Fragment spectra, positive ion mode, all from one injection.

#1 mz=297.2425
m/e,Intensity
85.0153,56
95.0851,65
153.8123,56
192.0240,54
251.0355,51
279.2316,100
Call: Ion formula probably C18H33O3+. Some main peaks are unassigned, so the spectrum may be mixed. RT 130 s. CE 35.

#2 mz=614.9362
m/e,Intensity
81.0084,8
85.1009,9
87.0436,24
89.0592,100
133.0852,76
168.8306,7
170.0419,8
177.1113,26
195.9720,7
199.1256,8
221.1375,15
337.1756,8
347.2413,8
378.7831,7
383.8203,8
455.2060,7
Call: No confident match or formula. The spectrum may be mixed. RT 123 s. CE 35.

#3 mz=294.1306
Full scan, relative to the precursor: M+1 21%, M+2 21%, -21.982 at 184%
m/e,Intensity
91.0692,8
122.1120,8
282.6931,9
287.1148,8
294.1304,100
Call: The ion is C13H21NNaO5+. Another ion of the same compound would help confirm this. RT 136 s. CE 35.

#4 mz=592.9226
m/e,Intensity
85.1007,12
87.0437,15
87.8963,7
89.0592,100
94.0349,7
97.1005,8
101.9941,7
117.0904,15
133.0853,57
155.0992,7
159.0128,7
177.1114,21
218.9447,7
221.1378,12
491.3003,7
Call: No annotation. RT 123 s. CE 35.

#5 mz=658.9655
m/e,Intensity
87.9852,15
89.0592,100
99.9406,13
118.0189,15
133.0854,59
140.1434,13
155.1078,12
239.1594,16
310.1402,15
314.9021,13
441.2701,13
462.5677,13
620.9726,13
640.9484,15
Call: No confident match or formula. RT 125 s. CE 35.

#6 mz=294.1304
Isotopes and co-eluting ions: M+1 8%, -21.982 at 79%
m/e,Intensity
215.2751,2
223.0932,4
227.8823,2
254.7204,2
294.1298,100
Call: Ion formula probably C13H21NNaO5+. RT 147 s. CE 35.

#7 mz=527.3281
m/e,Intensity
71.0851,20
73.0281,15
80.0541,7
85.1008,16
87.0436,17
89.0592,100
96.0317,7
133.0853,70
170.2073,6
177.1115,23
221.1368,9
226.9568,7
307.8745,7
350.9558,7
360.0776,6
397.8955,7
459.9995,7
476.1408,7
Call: Not annotated. The spectrum may be mixed. RT 137 s. CE 35.

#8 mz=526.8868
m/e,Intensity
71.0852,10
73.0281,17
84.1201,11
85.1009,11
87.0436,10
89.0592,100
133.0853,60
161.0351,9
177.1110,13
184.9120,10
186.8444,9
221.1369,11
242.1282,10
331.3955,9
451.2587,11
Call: Not annotated. RT 119 s. CE 35.

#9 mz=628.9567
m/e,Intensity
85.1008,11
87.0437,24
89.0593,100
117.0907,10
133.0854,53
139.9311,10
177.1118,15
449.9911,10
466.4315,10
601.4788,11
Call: No confident match or formula. RT 121 s. CE 35.

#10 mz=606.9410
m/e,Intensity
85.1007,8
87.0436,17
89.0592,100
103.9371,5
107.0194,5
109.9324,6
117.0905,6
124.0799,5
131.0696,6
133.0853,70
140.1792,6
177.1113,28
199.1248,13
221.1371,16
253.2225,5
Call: Unassigned. RT 120 s. CE 35.

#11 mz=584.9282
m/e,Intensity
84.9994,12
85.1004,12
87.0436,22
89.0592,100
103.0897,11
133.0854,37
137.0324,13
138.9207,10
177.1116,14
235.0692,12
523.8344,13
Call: Reads as multiply charged ion. Another ion of the same compound would help confirm this. RT 120 s. CE 35.

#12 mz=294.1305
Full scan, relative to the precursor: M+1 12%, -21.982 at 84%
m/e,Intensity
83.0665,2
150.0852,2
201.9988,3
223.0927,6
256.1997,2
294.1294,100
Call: Ion formula probably C13H21NNaO5+. A better scan would help confirm this. RT 143 s. CE 35.

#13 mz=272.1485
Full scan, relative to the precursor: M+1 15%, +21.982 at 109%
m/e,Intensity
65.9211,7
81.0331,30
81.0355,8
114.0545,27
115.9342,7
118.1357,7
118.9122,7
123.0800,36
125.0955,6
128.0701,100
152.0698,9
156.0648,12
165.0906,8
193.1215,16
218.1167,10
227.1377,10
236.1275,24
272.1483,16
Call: C13H22NO5+; most likely C13H21NO5 as [M+H]+. No structure assigned. A better scan would help confirm this. RT 142 s. CE 35.
Assigned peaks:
- 81.0331 C5H5O+
- 114.0545 C5H8NO2+
- 123.0800 C8H11O+
- 125.0955 C8H13O+
- 128.0701 C6H10NO2+
- 152.0698 C8H10NO2+
- 156.0648 C7H10NO3+
- 165.0906 C10H13O2+
- 193.1215 C12H17O2+ loss of CH5NO3
- 218.1167 C13H16NO2+ loss of 3 H2O
- 236.1275 C13H18NO3+ loss of 2 H2O
- 272.1483 C13H22NO5+ precursor

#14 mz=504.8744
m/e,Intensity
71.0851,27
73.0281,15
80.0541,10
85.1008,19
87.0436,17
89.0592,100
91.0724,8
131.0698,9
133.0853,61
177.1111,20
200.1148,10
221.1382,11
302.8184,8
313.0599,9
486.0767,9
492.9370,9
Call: No confident match or formula. The spectrum may be mixed. RT 118 s. CE 35.

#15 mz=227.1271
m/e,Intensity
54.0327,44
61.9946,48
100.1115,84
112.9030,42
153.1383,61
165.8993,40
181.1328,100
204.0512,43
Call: The ion is C12H19O4+. A better scan would help confirm this. Some main peaks are unassigned, so the spectrum may be mixed. RT 133 s. CE 35.

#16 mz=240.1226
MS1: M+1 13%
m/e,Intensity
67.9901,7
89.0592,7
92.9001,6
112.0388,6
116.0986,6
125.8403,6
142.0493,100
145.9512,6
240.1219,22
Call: Tentatively Dihydroisoflavipucine, Cc1cc2c(c(=O)[nH]1)OC(C(O)CC(C)C)O2 (C12H17NO4, [M+H]+). RT 142 s. CE 35.
Assigned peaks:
- 89.0592 C4H9O2+
- 112.0388 C5H6NO2+
- 142.0493 C6H8NO3+ loss of C6H10O
- 240.1219 C12H18NO4+ precursor
Ranked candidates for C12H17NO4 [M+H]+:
- Dihydroisoflavipucine, Cc1cc2c(c(=O)[nH]1)OC(C(O)CC(C)C)O2, p=0.61
- something else, p=0.39

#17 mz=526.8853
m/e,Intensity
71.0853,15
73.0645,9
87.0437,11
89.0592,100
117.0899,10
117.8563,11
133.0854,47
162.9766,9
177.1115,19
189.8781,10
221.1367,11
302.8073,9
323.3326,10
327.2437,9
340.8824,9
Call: No annotation. The spectrum may be mixed. RT 115 s. CE 35.

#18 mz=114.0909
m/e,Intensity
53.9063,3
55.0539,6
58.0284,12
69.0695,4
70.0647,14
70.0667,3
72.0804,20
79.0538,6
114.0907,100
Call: The ion is C6H12NO+. A better scan would help confirm this. RT 136 s. CE 35.
Assigned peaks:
- 55.0539 C4H7+ loss of C2H5NO
- 58.0284 C2H4NO+ loss of C4H8
- 69.0695 C5H9+ loss of CH3NO
- 70.0647 C4H8N+ loss of C2H4O
- 72.0804 C4H10N+ loss of C2H2O
- 79.0538 C6H7+ loss of H2O + NH3
- 114.0907 C6H12NO+ precursor

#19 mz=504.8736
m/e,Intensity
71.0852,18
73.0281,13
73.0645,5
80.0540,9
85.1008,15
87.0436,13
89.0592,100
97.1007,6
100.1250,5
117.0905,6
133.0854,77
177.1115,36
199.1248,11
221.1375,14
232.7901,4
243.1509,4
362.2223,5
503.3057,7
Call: Unassigned. The spectrum may be mixed. RT 114 s. CE 35.

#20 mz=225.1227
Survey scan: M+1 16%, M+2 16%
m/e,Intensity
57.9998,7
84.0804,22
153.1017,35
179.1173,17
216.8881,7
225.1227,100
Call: C11H17N2O3+; most likely C11H16N2O3 as [M+H]+. No structure assigned. RT 146 s. CE 35.
Assigned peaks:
- 84.0804 C5H10N+
- 153.1017 C8H13N2O+ loss of C3H4O2
- 179.1173 C10H15N2O+ loss of CH2O2
- 225.1227 C11H17N2O3+ precursor

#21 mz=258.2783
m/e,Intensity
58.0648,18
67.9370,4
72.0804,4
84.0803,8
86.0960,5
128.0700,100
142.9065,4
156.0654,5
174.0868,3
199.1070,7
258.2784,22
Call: Ion formula probably C16H36NO+. Some main peaks are unassigned, so the spectrum may be mixed. The spectrum may be mixed. RT 141 s. CE 35.

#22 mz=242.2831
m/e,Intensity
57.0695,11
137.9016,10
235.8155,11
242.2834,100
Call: The ion is C16H36N+. RT 138 s. CE 35.

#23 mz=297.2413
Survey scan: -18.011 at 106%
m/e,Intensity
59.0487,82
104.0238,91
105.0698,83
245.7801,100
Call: Ion formula probably C18H33O3+. Some main peaks are unassigned, so the spectrum may be mixed. RT 134 s. CE 35.

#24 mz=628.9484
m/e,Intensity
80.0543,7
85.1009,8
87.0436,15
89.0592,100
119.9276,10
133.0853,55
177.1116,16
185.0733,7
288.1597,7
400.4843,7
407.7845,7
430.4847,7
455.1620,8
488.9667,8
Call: No annotation. RT 121 s. CE 35.

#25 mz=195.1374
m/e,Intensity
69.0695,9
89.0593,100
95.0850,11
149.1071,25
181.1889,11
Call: C12H19O2+; most likely C12H18O2 as [M+H]+. No structure assigned. The spectrum may be mixed. RT 134 s. CE 35.
Assigned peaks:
- 69.0695 C5H9+
- 95.0850 C7H11+
Ranked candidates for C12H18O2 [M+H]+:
- CC1C=CC(C2C=CC(C)OC2)CO1, p=0.08
- 5-phenylmethoxypentan-1-ol, OCCCCCOCc1ccccc1, p=0.07
- CC12CCC3C(C1)C1OC1CC3(C)O2 (in silico), p=0.04
- something else, p=0.81

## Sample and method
Sample origin: Homo sapiens
Instrument: Obitrap ID-X Tribrid
Method: HILIC, positive ESI, metabolomics
Clinical group: deceased body donor
Decomposition stage: Skeletonised
Material: tibial bone
Time: 834 days post-mortem
Data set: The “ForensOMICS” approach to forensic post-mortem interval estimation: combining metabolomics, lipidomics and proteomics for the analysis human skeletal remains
